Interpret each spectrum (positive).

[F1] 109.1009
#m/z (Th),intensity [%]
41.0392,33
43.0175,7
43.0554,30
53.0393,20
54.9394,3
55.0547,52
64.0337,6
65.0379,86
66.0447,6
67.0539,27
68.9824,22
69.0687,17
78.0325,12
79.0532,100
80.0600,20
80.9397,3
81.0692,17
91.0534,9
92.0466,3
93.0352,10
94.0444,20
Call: Precursor loses C2H4 to 81.0692, C3H6 to 67.0539, C4H8 to 53.0393, C5H8 to 41.0392. Ion formula probably C8H13+. This spectrum alone may not be enough to confirm it.

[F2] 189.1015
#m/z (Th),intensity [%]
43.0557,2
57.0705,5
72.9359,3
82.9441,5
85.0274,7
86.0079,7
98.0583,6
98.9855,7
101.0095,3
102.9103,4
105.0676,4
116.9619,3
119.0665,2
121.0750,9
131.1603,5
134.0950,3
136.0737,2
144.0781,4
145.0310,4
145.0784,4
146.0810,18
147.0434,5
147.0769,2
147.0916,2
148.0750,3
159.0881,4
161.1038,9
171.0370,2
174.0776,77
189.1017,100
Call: Ion formula probably C11H13N2O+.

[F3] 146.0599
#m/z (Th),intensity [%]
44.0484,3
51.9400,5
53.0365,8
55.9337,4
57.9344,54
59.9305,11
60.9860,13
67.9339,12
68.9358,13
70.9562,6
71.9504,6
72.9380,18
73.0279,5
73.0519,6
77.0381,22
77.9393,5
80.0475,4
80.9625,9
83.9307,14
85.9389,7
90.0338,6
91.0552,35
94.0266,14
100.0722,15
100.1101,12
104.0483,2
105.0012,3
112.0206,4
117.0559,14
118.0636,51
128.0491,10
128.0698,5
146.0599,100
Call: Precursor loses H2O to 128.0491. Fragments: 128.0491 C9H6N+, 90.0338 C6H4N+, 77.0381 C6H5+. The ion is C9H8NO+.

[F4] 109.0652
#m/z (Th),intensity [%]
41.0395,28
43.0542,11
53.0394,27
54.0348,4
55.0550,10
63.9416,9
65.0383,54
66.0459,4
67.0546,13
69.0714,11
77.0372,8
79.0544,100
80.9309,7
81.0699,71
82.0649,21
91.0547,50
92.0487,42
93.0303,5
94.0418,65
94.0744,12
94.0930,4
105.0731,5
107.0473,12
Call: Precursor loses H2O to 91.0547, CO to 81.0699, CH2O to 79.0544, C2H2O to 67.0546. By mass alone: 91.0547 C7H7+, 81.0699 C6H9+, 79.0544 C6H7+, 67.0546 C5H7+, 65.0383 C5H5+. Possible markers: 91.0547 (benzyl or tropylium). No formula scored well. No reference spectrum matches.

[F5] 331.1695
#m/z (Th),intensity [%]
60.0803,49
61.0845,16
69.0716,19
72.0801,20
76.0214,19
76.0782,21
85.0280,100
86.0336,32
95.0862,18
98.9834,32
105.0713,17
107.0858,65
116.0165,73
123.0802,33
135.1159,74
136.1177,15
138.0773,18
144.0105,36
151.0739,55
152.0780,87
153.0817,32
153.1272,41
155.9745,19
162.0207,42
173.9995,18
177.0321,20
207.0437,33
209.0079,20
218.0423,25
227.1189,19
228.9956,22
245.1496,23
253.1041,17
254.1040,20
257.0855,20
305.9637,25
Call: Ion formula probably C15H27N2O4S+. Class: Carboxylic acids and derivatives. This scan alone may not settle the call.

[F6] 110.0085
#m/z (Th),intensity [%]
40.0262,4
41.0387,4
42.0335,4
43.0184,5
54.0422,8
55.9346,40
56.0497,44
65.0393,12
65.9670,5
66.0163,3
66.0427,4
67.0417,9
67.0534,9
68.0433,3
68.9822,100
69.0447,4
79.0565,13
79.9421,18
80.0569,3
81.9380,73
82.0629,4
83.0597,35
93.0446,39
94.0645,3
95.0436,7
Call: By mass alone: 43.0184 C2H3O+. No formula scored well. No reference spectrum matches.

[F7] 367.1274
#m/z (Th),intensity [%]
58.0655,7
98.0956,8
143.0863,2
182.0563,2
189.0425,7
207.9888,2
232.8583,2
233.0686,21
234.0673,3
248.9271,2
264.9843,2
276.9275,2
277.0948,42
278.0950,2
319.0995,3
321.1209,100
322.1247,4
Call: Precursor loses CH2O2 to 321.1209. By mass alone: 98.0956 C6H12N+, 58.0655 C3H8N+. No formula scored well. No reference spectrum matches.

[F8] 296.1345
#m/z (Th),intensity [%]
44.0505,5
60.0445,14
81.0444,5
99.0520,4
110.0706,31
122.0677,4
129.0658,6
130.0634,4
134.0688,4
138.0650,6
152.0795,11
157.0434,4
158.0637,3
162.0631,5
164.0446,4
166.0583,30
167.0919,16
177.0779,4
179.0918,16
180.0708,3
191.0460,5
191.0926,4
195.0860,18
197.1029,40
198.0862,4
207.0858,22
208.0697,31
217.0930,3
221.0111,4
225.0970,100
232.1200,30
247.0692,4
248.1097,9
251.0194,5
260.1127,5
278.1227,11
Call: Precursor loses H2O to 278.1227, C5H7NO3 to 167.0919. Ion formula probably C12H18N5O4+.
Possible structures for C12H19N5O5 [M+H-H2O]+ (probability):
- CC(NC(=O)C(Cc1cnc[nH]1)NC(=O)C(N)CO)C(=O)O 0.28
- not listed 0.72

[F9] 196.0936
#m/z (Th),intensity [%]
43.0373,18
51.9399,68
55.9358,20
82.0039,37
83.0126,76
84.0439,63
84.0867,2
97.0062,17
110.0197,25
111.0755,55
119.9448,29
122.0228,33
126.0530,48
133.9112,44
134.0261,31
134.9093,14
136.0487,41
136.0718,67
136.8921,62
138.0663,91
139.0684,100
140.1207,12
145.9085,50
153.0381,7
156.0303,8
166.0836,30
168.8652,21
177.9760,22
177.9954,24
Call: Precursor loses CH2O to 166.0836, C2H4O2 to 136.0718. By mass alone: 84.0439 C4H6NO+. Possible markers: 84.0439 (glutamate or glutamine fragment). No formula scored well. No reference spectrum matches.

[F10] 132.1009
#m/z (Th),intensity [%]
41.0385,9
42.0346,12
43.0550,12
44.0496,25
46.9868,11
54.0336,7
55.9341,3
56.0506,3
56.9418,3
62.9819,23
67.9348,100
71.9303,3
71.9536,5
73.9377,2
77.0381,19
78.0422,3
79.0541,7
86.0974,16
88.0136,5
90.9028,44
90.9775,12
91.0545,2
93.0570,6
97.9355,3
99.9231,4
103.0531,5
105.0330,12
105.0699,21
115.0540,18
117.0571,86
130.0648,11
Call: By mass alone: 44.0496 C2H6N+, 41.0385 C3H5+. No formula scored well. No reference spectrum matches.

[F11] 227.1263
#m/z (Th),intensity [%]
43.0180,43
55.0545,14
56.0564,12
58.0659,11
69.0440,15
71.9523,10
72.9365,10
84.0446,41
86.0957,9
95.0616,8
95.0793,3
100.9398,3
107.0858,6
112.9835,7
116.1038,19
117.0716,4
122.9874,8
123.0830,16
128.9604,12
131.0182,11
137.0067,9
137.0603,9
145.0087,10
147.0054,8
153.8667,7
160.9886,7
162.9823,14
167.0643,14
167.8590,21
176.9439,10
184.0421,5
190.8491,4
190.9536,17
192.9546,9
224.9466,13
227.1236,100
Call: By mass alone: 107.0858 C8H11+, 86.0957 C5H12N+, 69.0440 C3H5N2+, 55.0545 C4H7+, 43.0180 C2H3O+. Possible markers: 86.0957 (leucine or isoleucine immonium). No formula scored well. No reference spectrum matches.

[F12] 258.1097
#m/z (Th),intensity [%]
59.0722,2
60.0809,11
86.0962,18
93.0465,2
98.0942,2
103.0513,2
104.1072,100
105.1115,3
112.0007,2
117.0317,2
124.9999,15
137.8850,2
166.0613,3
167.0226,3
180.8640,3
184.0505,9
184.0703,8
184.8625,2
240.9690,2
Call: By mass alone: 104.1072 C5H14NO+, 86.0962 C5H12N+, 60.0809 C3H10N+. Possible markers: 104.1072 (choline). Tentative formulas, best first: C8H21NO6P+ 0.34. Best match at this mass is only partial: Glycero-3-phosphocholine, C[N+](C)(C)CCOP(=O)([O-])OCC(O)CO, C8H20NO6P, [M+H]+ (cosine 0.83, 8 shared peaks).

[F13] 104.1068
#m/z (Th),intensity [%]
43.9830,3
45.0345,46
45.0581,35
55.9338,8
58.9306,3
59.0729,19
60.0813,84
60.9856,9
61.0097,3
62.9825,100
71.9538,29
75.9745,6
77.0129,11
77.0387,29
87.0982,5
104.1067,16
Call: Precursor loses C3H9N to 45.0345. Ion formula probably C5H14NO+. This spectrum alone may not be enough to confirm it.

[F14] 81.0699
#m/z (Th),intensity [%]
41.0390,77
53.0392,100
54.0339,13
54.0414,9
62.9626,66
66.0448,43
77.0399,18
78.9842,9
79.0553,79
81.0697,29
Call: The ion at 41.0390 would be the monomer if this is a proton-bound dimer. Precursor loses C2H4 to 53.0392. By mass alone: 41.0390 C3H5+. No formula scored well. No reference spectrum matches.

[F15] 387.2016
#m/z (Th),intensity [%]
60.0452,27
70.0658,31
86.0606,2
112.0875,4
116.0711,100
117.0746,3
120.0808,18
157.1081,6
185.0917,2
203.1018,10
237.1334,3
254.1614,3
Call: By mass alone: 157.1081 C6H13N4O+, 120.0808 C8H10N+. Possible markers: 120.0808 (phenylalanine immonium). No formula scored well. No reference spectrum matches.

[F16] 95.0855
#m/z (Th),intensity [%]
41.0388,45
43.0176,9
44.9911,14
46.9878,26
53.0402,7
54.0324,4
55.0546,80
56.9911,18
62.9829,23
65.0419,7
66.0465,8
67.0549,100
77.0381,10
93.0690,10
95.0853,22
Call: Precursor loses C2H4 to 67.0549. Ion formula probably C7H11+. This spectrum alone may not be enough to confirm it.

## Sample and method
Organism or sample type: Homo sapiens
Instrument: 6545 Q-TOF LC/MS
Dataset: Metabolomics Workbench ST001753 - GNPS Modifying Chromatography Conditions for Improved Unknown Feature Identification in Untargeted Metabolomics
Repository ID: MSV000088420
